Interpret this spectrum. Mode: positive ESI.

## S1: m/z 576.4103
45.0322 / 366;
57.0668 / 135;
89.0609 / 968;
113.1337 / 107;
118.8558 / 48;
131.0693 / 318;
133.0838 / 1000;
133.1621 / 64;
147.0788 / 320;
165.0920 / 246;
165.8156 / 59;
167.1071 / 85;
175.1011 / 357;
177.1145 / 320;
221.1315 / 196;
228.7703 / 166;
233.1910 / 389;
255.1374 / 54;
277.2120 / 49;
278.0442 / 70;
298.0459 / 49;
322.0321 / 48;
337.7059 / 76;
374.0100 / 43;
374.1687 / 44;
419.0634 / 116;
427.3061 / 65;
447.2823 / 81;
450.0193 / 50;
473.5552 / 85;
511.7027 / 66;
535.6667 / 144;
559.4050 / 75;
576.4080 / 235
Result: Ion formula probably C30H58NO9+. Retention 1.2 min.

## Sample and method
Species: Mus musculus
Preparation in this study: Plasma lipidomics by CSH column LC-QTOF (Agilent 6530B), positive mode, MS/MS of pooled samples.
Method: CSH lipidomics, positive mode, MS/MS, Agilent 6530B QTOF
Health: diabetic
Strain: NOD
Material: plasma
Dataset: Metabolomics Workbench ST000075 - GNPS - Combined Metabolomics and Lipidomics of Type 1 Diabetes (QTOF)
Keywords: Metabolomics Workbench, ST000075, biomarker study
